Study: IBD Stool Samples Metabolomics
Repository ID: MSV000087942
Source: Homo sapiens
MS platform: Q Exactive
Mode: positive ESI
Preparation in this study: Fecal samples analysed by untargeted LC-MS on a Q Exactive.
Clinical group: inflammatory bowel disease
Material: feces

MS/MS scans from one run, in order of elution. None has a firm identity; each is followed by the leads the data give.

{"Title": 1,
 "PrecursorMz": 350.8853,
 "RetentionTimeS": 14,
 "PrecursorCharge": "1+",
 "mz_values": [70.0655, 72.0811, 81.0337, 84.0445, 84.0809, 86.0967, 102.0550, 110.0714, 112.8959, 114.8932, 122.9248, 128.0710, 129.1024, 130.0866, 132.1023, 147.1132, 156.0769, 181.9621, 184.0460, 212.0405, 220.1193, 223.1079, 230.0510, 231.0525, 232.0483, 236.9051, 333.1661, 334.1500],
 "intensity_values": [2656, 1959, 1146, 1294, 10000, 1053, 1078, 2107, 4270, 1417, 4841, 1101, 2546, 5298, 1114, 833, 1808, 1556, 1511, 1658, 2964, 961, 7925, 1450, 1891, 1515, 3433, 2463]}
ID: Reads as inorganic or metal-containing ion. A better scan would help confirm this. Confidence 0.78.

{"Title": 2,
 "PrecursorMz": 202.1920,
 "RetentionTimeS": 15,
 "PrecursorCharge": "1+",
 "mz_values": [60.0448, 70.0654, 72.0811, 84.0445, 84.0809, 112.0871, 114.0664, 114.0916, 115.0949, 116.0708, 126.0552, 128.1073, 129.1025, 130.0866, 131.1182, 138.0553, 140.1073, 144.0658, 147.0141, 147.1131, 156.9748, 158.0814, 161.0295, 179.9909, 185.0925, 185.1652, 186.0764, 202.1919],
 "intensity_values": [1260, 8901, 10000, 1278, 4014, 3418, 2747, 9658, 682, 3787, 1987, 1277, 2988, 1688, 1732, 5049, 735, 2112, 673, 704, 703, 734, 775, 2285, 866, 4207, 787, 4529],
 "ion": ["C2H6NO+", "C4H8N+", "C4H10N+", "C4H6NO+", "C5H10N+", "", "", "C6H12NO+ (loss of C4H12N2)", "", "", "", "C7H14NO+ (loss of C3H10N2)", "C6H13N2O+ (loss of C4H11N)", "", "C6H15N2O+ (loss of C4H9N)", "", "", "", "", "", "", "", "", "", "", "C10H21N2O+ (loss of NH3)", "", "precursor"]}
ID: Tentative composition C10H24N3O+. Confidence 0.54.
Chance of each structure for C10H23N3O [M+H]+: 0.25 N-[4-(4-aminobutylamino)butyl]acetamide, CC(=O)NCCCCNCCCCN | 0.75 not listed

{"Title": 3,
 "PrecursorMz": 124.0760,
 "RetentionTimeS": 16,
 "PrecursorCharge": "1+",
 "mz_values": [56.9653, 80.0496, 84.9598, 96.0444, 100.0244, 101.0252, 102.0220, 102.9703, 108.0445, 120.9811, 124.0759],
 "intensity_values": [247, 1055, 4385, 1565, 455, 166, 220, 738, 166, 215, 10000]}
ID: Likely formula C7H9NO ([M+H]+, ion C7H10NO+).

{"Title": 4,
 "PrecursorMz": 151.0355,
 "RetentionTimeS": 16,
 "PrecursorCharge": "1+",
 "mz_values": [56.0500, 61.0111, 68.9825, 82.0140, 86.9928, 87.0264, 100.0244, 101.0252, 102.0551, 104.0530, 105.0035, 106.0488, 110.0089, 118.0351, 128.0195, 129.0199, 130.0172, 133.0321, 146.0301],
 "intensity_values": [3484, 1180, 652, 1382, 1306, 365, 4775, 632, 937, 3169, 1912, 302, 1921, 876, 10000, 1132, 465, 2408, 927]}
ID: Probably not a sample metabolite as such: magnesium adduct ion, MgC5H7N2O2+. A better scan would help confirm this. Confidence 0.77.

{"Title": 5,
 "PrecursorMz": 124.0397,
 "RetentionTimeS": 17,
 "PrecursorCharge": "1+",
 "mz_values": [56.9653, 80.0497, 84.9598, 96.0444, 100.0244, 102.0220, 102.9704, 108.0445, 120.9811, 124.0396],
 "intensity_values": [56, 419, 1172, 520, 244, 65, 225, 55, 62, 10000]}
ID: Tentatively nicotinic acid, O=C(O)c1cccnc1 (C6H5NO2, [M+H]+).

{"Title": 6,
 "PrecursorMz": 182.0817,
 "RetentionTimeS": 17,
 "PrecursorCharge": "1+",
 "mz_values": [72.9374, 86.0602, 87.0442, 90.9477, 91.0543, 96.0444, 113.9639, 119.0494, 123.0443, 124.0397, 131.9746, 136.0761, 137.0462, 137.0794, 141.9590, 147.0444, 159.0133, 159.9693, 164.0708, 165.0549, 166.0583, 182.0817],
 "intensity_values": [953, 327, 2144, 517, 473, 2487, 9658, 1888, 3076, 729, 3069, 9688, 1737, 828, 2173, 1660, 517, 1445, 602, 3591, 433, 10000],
 "ion": ["", "", "C4H7O2+ (loss of C5H5NO)", "", "C7H7+ (loss of C2H5NO3)", "C5H6NO+ (loss of C4H6O2)", "", "C8H7O+ (loss of CH5NO2)", "C7H7O2+ (loss of C2H5NO)", "C6H6NO2+ (loss of C3H6O)", "", "C8H10NO+ (loss of CH2O2)", "", "", "", "C9H7O2+ (loss of H2O + NH3)", "", "", "C9H10NO2+ (loss of H2O)", "C9H9O3+ (loss of NH3)", "", "precursor"]}
ID: Tentatively Tyrosine, NC(Cc1ccc(O)cc1)C(=O)O (C9H11NO3, [M+H]+). Confidence 0.68.
Chance of each structure for C9H11NO3 [M+H]+: 0.68 Tyrosine, NC(Cc1ccc(O)cc1)C(=O)O | 0.32 not listed

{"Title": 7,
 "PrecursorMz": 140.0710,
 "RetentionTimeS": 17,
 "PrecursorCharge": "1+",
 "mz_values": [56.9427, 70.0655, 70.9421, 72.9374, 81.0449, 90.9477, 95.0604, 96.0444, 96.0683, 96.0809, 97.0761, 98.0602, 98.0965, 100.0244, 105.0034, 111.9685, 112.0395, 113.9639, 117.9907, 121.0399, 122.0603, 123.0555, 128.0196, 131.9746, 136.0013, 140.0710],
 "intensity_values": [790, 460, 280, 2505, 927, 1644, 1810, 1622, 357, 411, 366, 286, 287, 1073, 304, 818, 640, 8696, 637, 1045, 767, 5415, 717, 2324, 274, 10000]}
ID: Small ions: 122.0603 C7H8NO+, 112.0395 C5H6NO2+, 96.0444 C5H6NO+, 95.0604 C5H7N2+, 81.0449 C4H5N2+, 70.0655 C4H8N+. No confident formula. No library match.

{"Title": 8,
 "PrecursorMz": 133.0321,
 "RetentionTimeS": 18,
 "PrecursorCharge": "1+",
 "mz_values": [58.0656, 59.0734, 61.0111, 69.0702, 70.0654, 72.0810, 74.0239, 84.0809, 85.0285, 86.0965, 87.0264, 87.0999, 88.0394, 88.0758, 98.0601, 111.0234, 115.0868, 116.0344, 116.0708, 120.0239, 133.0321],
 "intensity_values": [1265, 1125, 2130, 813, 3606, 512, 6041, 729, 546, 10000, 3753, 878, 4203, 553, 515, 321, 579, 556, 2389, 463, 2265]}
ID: Precursor loses CH2O2 to 87.0264. Small ions: 85.0285 C4H5O2+, 69.0702 C5H9+. No confident formula. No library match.

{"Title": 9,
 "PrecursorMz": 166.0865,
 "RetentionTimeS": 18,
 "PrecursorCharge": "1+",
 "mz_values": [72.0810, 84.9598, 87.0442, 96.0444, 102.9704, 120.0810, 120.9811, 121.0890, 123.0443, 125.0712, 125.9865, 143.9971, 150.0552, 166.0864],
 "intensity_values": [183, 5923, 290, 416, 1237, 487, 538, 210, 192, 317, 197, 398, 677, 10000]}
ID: The ion is C9H12NO2+. A better scan would help confirm this.

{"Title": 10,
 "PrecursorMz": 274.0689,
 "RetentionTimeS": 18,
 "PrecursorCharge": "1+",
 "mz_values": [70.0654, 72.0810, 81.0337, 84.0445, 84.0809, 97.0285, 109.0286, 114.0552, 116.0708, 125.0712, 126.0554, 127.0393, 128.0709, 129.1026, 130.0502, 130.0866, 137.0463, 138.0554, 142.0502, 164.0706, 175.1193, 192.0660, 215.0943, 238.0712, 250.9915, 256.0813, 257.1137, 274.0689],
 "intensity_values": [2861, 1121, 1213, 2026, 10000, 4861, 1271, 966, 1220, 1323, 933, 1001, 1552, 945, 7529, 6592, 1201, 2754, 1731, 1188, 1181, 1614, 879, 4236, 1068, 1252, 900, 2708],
 "ion": ["C4H8N+", "C4H10N+", "C5H5O+", "C4H6NO+", "C5H10N+", "C5H5O2+", "C6H5O2+", "C5H8NO2+", "C5H10NO2+", "", "C6H8NO2+", "C6H7O3+", "C6H10NO2+", "", "C5H8NO3+", "C6H12NO2+", "", "C7H8NO2+", "C6H8NO3+", "C9H10NO2+", "", "", "", "", "", "", "", "precursor"]}
ID: Tentatively Methyl 2-acetamido-2-deoxy-glucopyranoside, COC1OC(CO)C(O)C(O)C1NC(C)=O or a related isomer (C9H17NO6, [M+K]+). Class: Organooxygen compounds. This ion alone may not settle the call. Confidence 0.60.

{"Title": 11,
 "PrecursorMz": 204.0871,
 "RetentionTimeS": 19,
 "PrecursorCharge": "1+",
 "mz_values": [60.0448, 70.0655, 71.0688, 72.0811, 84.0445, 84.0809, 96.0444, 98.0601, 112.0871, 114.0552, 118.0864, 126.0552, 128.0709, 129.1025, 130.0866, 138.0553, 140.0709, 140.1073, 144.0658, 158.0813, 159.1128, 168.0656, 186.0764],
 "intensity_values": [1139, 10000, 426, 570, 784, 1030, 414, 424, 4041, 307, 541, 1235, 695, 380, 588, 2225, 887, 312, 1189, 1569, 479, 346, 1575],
 "ion": ["C2H6NO+", "C4H8N+", "", "C4H10N+", "C4H6NO+", "C5H10N+", "C5H6NO+", "C5H8NO+", "", "", "C5H12NO2+ (loss of C3H2O3)", "C6H8NO2+ (loss of C2H6O3)", "C6H10NO2+ (loss of C2H4O3)", "", "C6H12NO2+ (loss of C2H2O3)", "C7H8NO2+ (loss of CH6O3)", "C7H10NO2+ (loss of CH2O2 + H2O)", "", "C6H10NO3+ (loss of C2H4O2)", "C7H12NO3+ (loss of CH2O2)", "", "", "C8H12NO4+ (loss of H2O)"]}
ID: Likely formula C8H13NO5 ([M+H]+, ion C8H14NO5+). Confidence 0.84.

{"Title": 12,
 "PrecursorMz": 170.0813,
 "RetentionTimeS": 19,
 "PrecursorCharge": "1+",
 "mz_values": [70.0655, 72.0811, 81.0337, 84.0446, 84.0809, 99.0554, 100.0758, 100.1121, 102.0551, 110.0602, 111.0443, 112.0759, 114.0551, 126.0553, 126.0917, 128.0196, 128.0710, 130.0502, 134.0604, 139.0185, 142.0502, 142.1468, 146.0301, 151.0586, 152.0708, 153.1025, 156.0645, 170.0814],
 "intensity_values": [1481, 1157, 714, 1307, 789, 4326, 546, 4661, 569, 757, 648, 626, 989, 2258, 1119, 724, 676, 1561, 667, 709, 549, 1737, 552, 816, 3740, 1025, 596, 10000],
 "ion": ["C4H8N+", "C4H10N+ (loss of C4H2O3)", "C5H5O+ (loss of C3H7NO2)", "C4H6NO+ (loss of C4H6O2)", "C5H10N+ (loss of C3H2O3)", "", "C5H10NO+ (loss of C3H2O2)", "", "C4H8NO2+ (loss of C4H4O)", "C6H8NO+ (loss of C2H4O2)", "C6H7O2+ (loss of C2H5NO)", "C6H10NO+ (loss of C2H2O2)", "C5H8NO2+ (loss of C3H4O)", "C6H8NO2+ (loss of C2H4O)", "C7H12NO+ (loss of CO2)", "", "C6H10NO2+ (loss of C2H2O)", "C5H8NO3+ (loss of C3H4)", "C8H8NO+ (loss of 2 H2O)", "", "C6H8NO3+ (loss of C2H4)", "", "", "", "C8H10NO2+ (loss of H2O)", "", "", "precursor"]}
ID: The ion is C8H12NO3+. Confidence 0.99.

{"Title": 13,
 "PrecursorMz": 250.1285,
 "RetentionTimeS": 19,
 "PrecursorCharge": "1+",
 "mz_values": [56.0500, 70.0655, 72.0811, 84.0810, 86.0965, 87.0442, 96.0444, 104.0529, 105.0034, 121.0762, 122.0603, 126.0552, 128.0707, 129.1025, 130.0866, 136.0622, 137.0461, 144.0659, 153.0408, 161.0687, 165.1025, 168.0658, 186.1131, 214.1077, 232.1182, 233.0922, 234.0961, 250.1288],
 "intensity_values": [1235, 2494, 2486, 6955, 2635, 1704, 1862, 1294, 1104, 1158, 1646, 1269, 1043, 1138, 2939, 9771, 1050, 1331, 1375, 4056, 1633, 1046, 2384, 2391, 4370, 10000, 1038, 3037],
 "ion": ["C3H6N+", "C4H8N+", "C4H10N+", "C5H10N+", "C5H12N+", "C4H7O2+", "C5H6NO+", "", "", "", "C7H8NO+", "C6H8NO2+", "C6H10NO2+", "", "C6H12NO2+", "", "", "C6H10NO3+", "", "", "", "C8H10NO3+ (loss of C2H10O3)", "C9H16NO3+ (loss of CH2O2 + H2O)", "C10H16NO4+ (loss of 2 H2O)", "C10H18NO5+ (loss of H2O)", "", "", "precursor"]}
ID: Likely formula C10H19NO6 ([M+H]+, ion C10H20NO6+). Confidence 0.75.

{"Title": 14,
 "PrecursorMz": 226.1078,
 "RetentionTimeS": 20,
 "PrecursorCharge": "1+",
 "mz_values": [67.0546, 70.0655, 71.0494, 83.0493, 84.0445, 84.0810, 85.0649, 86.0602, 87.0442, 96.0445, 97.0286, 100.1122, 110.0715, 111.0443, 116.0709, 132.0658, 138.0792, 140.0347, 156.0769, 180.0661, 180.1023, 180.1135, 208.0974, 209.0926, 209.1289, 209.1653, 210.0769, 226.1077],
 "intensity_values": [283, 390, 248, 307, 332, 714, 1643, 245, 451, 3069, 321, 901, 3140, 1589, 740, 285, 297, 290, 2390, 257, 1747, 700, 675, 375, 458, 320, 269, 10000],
 "ion": ["C5H7+", "C4H8N+", "C4H7O+", "C5H7O+", "C4H6NO+", "C5H10N+", "C5H9O+", "C4H8NO+", "C4H7O2+", "C5H6NO+", "C5H5O2+", "", "", "C6H7O2+", "C5H10NO2+", "C5H10NO3+ (loss of C6H6O)", "", "C6H6NO3+ (loss of C5H10O)", "", "C9H10NO3+ (loss of C2H6O)", "C10H14NO2+ (loss of CH2O2)", "", "C11H14NO3+ (loss of H2O)", "", "", "", "C10H12NO4+ (loss of CH4)", "precursor"]}
ID: The ion is C11H16NO4+. Confidence 0.99.

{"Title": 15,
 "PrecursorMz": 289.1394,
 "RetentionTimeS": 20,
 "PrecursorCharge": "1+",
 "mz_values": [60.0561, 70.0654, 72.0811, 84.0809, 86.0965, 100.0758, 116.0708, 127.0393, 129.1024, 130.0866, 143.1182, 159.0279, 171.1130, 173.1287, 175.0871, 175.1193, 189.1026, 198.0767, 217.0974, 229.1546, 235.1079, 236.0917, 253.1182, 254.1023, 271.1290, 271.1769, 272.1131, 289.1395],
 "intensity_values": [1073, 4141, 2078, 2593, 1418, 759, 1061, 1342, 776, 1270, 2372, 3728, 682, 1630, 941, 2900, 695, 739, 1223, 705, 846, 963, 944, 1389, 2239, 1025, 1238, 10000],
 "ion": ["", "C4H8N+", "C4H10N+", "C5H10N+", "C5H12N+", "C5H10NO+", "C5H10NO2+", "C6H7O3+", "C6H13N2O+", "C6H12NO2+", "C7H15N2O+", "", "C8H15N2O2+", "C8H17N2O2+", "C10H11N2O+", "", "C11H13N2O+", "C9H12NO4+ (loss of C3H9NO2)", "C12H13N2O2+ (loss of H8O4)", "", "C12H15N2O3+ (loss of 3 H2O)", "C12H14NO4+ (loss of 2 H2O + NH3)", "C12H17N2O4+ (loss of 2 H2O)", "C12H16NO5+ (loss of H2O + NH3)", "C12H19N2O5+ (loss of H2O)", "", "C12H18NO6+ (loss of NH3)", "precursor"]}
ID: Likely formula C12H20N2O6 ([M+H]+, ion C12H21N2O6+). A better scan would help confirm this. Confidence 0.89.
Chance of each structure for C12H20N2O6 [M+H]+: 0.10 4-[6-(2,3,4-trihydroxybutyl)pyrazin-2-yl]butane-1,2,3-triol, OCC(O)C(O)Cc1cncc(CC(O)C(O)CO)n1 | 0.07 1-[5-(3,4-dihydroxybutyl)pyrazin-2-yl]butane-1,2,3,4-tetrol, OCC(O)CCc1cnc(C(O)C(O)C(O)CO)cn1 | 0.05 4-[5-(2,3,4-trihydroxybutyl)pyrazin-2-yl]butane-1,2,3-triol, OCC(O)C(O)Cc1cnc(CC(O)C(O)CO)cn1 (in silico) | 0.03 1-[5-(4,4-dihydroxybutyl)pyrazin-2-yl]butane-1,2,3,4-tetrol, OCC(O)C(O)C(O)c1cnc(CCCC(O)O)cn1 | 0.75 not listed
